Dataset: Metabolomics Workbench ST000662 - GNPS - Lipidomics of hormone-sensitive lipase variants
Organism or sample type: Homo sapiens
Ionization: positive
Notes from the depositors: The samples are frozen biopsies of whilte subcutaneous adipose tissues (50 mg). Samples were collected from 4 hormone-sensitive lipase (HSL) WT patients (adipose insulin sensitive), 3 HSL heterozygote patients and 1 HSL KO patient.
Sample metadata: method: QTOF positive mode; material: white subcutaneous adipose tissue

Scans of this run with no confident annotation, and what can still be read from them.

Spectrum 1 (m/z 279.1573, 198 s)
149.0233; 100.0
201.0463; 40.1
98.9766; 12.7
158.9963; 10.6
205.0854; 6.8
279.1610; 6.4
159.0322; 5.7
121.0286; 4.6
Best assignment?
Reads as calcium adduct ion (CaC10H27N2O4+).

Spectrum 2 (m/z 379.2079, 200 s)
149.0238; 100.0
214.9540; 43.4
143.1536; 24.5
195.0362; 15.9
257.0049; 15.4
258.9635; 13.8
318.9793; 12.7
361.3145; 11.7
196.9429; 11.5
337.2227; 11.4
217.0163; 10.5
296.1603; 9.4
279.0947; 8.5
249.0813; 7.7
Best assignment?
Fragments with one fitting formula: 143.1536 C8H19N2+.

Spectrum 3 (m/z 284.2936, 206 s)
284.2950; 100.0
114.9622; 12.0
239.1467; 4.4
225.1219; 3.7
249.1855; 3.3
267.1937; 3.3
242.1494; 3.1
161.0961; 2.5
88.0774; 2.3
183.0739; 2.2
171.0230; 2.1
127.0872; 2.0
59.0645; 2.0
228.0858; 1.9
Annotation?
No confident match or formula.

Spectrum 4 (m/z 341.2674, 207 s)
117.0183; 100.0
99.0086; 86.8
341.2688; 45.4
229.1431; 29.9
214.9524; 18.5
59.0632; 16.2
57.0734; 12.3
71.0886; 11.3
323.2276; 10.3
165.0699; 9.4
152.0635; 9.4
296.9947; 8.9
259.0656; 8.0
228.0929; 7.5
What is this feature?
Fragments with one fitting formula: 99.0086 C4H3O3+. Candidate ion formulas, none certain: C20H37O4+ (37% of fragment height). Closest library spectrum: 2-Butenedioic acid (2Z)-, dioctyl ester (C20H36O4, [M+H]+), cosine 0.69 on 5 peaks; too weak to name it.

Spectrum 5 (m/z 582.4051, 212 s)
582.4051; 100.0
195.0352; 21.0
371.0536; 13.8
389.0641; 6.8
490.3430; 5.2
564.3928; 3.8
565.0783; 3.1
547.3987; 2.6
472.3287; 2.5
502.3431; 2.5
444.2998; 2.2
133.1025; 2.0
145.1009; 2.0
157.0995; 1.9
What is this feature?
Mass differences fit H2O to 564.3928. Fragments with one fitting formula: 145.1009 C11H13+.

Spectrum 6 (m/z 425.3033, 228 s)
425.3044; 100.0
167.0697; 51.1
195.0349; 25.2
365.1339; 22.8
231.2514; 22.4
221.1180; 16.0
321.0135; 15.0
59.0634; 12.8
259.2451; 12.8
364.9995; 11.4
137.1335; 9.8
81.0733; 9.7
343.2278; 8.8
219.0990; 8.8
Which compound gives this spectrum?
Ion formula probably C28H41O3+. This scan alone may not settle the call.

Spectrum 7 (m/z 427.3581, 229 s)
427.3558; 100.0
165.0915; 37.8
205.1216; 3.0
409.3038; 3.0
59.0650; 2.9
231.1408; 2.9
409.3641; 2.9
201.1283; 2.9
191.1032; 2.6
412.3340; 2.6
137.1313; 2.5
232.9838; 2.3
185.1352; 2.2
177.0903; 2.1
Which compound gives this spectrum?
C29H47O2+; most likely C29H46O2 as [M+H]+. No structure assigned.
Peaks: 165.0915 C10H13O2+; 177.0903 C11H13O2+; 201.1283 C14H17O+; 205.1216 C13H17O2+; 427.3558 C29H47O2+ (precursor)
Ranked candidates for C29H46O2 [M+H]+: CC(C)=CCCC(C)=CCCC(C)CCCC1(C)CCc2c(C)c(O)c(C)c(C)c2O1: 0.23; Cc1c(C)c2c(c(C)c1O)CCC(C)(CCCC(C)CC=CC(C)C=CCC(C)C)O2: 0.13; C=CC(C(C)CCC=C(C)CCCC(C)C)C1(C)CCc2c(C)c(O)c(C)c(C)c2O1: 0.11; something else: 0.53

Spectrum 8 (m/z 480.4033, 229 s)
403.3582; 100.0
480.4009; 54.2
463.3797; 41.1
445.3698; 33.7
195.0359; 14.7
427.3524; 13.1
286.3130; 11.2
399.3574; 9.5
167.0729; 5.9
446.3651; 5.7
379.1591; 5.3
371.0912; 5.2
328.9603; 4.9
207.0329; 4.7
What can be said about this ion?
Candidate ion formulas, none certain: C29H54NO4+ (48% of fragment height). Assuming C29H54NO4+: peaks explained: 463.3797 C29H51O4+, 446.3651 C28H48NO3+, 445.3698 C29H49O3+, 403.3582 C27H47O2+.

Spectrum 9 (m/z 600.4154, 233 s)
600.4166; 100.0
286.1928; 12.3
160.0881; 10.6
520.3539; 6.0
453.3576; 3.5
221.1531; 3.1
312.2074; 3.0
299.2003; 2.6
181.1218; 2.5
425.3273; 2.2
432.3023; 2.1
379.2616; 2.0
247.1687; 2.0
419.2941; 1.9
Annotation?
Not annotated.

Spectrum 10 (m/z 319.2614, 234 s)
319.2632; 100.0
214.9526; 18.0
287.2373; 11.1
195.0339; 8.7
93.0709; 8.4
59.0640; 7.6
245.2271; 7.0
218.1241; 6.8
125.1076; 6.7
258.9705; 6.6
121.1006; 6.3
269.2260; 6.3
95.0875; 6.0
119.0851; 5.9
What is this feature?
Ion formula C19H36NaO2+; adduct and structure open. This ion alone may not settle the call.

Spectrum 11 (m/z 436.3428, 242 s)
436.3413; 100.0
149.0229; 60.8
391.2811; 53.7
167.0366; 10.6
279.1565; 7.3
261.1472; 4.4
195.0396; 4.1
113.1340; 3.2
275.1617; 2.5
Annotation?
Ion formula probably C26H46NO4+. The call may need more than this one scan.

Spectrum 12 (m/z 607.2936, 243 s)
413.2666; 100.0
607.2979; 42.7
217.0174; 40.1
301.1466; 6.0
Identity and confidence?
Candidate ion formulas, none certain: C32H47O9S+ (77% of fragment height).

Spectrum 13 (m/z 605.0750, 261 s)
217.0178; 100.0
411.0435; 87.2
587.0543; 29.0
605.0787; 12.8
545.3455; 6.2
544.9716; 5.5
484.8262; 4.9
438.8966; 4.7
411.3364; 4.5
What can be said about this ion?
Candidate ion formulas, none certain: C26H21O17+ (41% of fragment height).

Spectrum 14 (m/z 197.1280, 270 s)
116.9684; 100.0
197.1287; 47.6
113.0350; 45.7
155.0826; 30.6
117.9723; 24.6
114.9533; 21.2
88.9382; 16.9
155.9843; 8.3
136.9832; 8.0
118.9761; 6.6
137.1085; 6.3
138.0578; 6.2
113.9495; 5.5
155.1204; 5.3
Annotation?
Ion formula probably C10H17N2O2+. The call may need more than this one scan.

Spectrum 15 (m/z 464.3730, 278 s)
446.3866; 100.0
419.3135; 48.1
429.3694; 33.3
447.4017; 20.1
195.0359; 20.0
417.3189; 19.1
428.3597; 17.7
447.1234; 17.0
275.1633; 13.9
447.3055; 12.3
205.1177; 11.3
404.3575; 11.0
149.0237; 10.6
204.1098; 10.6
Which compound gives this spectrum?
Mass differences fit C2H7N to 419.3135.

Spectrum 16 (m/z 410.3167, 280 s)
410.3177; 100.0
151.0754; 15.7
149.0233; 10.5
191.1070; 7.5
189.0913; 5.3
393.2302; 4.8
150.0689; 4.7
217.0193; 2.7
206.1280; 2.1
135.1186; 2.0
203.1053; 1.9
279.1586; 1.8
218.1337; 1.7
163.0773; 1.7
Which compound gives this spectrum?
Unknown.

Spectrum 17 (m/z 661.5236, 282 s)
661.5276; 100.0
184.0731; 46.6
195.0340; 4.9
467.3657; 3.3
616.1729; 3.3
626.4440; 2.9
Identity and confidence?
C36H74N2O6P+; most likely C36H73N2O6P as [M+H]+. No structure assigned. This scan alone may not settle the call.
Peaks: 184.0731 C5H15NO4P+; 661.5276 C36H74N2O6P+ (precursor)

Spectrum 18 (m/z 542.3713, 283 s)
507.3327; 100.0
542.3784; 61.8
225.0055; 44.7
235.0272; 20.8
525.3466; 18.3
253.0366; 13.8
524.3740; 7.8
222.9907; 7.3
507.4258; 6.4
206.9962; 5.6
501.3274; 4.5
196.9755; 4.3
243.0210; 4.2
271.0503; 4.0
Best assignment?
Mass differences fit NH3 to 525.3466, H2O + NH3 to 507.3327.

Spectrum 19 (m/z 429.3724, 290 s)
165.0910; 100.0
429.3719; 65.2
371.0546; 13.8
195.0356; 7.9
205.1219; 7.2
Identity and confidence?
Ion formula probably C29H49O2+. The call may need more than this one scan.
Peaks: 165.0910 C10H13O2+; 205.1219 C13H17O2+; 429.3719 C29H49O2+ (precursor)
Ranked candidates for C29H48O2 [M+H]+: Cc1c(C)c2c(c(C)c1O)CCC(C)(C=CCC(C)CCCC(C)CCCC(C)C)O2: 0.14; something else: 0.86

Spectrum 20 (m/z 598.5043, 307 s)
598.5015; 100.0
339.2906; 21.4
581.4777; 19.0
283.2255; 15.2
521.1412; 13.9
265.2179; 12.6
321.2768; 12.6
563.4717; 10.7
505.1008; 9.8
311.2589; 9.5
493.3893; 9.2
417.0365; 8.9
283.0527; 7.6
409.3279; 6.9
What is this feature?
Ion formula probably C35H68NO6+.
Peaks: 265.2179 C17H29O2+; 283.2255 C17H31O3+; 311.2589 C19H35O3+; 321.2768 C21H37O2+; 339.2906 C21H39O3+; 563.4717 C35H63O5+; 581.4777 C35H65O6+; 598.5015 C35H68NO6+ (precursor)

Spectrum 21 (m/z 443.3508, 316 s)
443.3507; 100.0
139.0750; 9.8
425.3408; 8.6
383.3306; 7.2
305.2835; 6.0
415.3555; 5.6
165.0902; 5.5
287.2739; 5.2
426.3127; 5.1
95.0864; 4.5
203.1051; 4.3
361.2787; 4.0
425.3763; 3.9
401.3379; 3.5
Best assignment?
Mass differences fit H2O to 425.3408, CO to 415.3555, C2H4O2 to 383.3306. Candidate ion formulas, none certain: C29H47O3+ (65% of fragment height); C27H48NaO3+ (75% of fragment height). Assuming C29H47O3+: fragments: 425.3408 C29H45O2+, 415.3555 C28H47O2+, 383.3306 C27H43O+, 305.2835 C21H37O+, 287.2739 C21H35+, 165.0902 C10H13O2+, 139.0750 C8H11O2+, 95.0864 C7H11+.

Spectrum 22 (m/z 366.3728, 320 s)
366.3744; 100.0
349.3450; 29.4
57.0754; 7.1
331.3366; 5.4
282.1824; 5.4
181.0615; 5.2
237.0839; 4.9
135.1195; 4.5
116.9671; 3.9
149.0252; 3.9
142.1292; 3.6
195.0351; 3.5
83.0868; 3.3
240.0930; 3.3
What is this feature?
Ion formula probably C24H48NO+.

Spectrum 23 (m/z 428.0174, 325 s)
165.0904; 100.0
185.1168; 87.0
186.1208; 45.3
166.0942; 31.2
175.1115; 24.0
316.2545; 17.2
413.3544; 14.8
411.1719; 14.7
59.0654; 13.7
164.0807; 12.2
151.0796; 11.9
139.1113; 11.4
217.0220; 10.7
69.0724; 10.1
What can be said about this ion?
No annotation.

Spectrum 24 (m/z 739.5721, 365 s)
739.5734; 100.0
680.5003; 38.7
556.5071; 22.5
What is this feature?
C40H81N2NaO6P+; most likely C40H81N2O6P as [M+Na]+. No structure assigned.
Peaks: 680.5003 C37H72NNaO6P+; 739.5734 C40H81N2NaO6P+ (precursor)

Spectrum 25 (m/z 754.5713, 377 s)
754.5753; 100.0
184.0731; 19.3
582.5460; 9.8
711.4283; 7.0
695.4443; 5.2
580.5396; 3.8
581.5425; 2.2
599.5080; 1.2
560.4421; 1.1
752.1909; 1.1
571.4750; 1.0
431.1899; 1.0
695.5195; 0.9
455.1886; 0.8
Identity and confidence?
Ion formula probably C43H81NO7P+.
Peaks: 184.0731 C5H15NO4P+; 560.4421 C31H63NO5P+; 571.4750 C37H63O4+; 582.5460 C36H72NO4+; 754.5753 C43H81NO7P+ (precursor)

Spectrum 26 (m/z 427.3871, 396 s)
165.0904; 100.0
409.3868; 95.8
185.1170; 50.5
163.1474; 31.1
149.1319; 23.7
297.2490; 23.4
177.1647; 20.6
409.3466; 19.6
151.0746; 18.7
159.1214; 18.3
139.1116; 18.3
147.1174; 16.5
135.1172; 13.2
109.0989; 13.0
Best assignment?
Fragments with one fitting formula: 147.1174 C11H15+, 135.1172 C10H15+.

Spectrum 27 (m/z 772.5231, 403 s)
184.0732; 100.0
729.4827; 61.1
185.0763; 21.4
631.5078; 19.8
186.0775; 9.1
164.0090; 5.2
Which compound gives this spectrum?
Ion formula probably C43H76NNaO7P+. Likely class: Glycerophospholipids.
Peaks: 164.0090 C2H8NNaO4P+; 729.4827 C41H71NaO7P+

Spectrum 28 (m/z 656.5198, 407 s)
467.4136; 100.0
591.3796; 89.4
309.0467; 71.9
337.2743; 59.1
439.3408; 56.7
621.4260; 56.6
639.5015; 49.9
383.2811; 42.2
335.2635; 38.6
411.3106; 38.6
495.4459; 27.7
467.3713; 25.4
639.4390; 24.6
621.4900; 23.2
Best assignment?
Ion formula probably C41H70NO5+. This scan alone may not settle the call.
Peaks: 335.2635 C24H33N+•; 337.2743 C21H37O3+; 383.2811 C22H39O5+; 411.3106 C24H43O5+; 439.3408 C26H47O5+; 467.3713 C28H51O5+; 467.4136 C32H53NO+•; 495.4459 C34H57NO+•; 621.4900 C41H65O4+; 639.5015 C41H67O5+

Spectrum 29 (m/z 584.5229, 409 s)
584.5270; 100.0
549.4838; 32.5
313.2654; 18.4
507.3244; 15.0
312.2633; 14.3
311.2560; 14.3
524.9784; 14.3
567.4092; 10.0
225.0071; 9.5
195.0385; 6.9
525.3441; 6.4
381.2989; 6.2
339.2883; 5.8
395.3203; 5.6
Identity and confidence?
Ion formula probably C35H70NO5+.
